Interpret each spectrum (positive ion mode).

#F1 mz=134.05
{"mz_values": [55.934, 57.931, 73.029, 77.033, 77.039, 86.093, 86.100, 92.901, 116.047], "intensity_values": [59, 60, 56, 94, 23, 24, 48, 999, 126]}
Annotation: Reads as inorganic or metal-containing ion. Confidence 0.80. Elutes at 2.6 min.

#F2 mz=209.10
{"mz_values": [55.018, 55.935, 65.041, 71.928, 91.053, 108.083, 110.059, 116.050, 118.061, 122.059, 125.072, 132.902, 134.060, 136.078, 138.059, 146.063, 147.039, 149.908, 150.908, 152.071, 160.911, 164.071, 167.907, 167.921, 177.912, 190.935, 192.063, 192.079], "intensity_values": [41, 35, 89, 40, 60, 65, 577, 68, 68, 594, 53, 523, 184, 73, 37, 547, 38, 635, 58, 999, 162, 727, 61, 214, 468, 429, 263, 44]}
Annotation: Reads as inorganic or metal-containing ion. A better scan would help confirm this. Confidence 0.78. Elutes at 2.5 min.

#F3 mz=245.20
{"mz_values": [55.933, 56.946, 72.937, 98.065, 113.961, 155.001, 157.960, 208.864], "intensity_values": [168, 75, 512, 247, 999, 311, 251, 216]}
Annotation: Reads as inorganic or metal-containing ion. A better scan would help confirm this. Confidence 0.78. Elutes at 2.5 min.

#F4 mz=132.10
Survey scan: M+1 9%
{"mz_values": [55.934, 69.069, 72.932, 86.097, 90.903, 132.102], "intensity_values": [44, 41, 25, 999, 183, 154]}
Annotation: Formula: undetermined. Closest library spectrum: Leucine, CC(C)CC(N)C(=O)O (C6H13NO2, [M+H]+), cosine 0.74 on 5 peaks; too weak to name it. Elutes at 2.6 min.

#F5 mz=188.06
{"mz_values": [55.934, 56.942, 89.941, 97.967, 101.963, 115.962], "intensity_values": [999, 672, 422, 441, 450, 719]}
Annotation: Reads as inorganic or metal-containing ion. A better scan would help confirm this. Confidence 0.78. Elutes at 2.6 min.

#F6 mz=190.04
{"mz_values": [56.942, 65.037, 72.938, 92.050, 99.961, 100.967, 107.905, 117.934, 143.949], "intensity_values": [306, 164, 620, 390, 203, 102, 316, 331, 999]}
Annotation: Reads as inorganic or metal-containing ion. A better scan would help confirm this. Confidence 0.78. Elutes at 2.6 min.

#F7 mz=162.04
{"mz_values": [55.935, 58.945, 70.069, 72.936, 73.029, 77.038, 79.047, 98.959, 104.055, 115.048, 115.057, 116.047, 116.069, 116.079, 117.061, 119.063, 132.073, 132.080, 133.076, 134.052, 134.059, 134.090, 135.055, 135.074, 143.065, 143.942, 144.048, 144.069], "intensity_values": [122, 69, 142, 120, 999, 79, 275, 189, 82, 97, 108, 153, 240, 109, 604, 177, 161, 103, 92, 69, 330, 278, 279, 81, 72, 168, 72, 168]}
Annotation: Low-mass fragments fit 73.029 C3H5O2+. Formula: undetermined. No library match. Elutes at 2.6 min.

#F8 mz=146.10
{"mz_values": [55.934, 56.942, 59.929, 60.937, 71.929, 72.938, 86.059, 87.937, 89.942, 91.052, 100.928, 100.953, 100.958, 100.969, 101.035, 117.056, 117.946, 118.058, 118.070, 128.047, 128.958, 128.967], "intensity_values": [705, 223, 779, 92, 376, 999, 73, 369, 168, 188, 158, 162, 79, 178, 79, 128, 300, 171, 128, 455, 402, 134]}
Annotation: Reads as inorganic or metal-containing ion. A better scan would help confirm this. Confidence 0.78. Elutes at 2.6 min.

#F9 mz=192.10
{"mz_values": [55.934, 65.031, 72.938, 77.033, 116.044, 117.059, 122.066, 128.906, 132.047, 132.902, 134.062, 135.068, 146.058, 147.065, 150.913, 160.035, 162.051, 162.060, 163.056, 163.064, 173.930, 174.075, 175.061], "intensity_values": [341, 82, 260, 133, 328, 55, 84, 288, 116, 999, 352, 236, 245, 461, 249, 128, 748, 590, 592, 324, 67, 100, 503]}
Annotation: Reads as inorganic or metal-containing ion. A better scan would help confirm this. Confidence 0.78. Elutes at 2.6 min.

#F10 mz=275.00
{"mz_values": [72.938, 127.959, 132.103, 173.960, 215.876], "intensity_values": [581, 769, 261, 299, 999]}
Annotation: Reads as inorganic or metal-containing ion. A better scan would help confirm this. Confidence 0.78. Elutes at 2.5 min.

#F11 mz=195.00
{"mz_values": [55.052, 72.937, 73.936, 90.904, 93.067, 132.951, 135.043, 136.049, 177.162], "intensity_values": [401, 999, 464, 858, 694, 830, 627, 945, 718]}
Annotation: Reads as inorganic or metal-containing ion. A better scan would help confirm this. Confidence 0.78. Elutes at 2.5 min.

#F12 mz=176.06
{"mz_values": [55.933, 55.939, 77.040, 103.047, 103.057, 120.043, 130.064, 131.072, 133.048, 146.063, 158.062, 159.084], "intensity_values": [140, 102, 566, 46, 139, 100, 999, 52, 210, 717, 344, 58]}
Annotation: Reads as inorganic or metal-containing ion. A better scan would help confirm this. Confidence 0.78. Elutes at 2.6 min.

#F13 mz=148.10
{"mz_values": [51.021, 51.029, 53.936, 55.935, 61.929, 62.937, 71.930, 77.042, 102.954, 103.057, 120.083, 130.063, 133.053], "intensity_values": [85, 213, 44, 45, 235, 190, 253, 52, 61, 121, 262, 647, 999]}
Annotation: Reads as inorganic or metal-containing ion. A better scan would help confirm this. Confidence 0.78. Elutes at 2.6 min.

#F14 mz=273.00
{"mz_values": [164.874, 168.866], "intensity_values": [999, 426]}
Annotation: Reads as inorganic or metal-containing ion. A better scan would help confirm this. Confidence 0.78. Elutes at 2.5 min.

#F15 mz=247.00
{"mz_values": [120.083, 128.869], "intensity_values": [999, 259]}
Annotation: Reads as inorganic or metal-containing ion. A better scan would help confirm this. Confidence 0.78. Elutes at 2.5 min.

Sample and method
Source: Mus musculus
Mass spectrometer: ABI Sciex 5600 TripleTOF
Study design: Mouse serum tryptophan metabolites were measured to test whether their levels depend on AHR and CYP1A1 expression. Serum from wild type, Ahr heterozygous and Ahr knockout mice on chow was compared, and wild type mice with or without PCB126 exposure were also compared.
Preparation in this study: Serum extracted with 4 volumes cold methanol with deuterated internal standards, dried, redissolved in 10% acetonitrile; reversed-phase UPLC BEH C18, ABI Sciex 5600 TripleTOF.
Material: serum
Treatment: none (chow diet)
Genotype: wild type
Run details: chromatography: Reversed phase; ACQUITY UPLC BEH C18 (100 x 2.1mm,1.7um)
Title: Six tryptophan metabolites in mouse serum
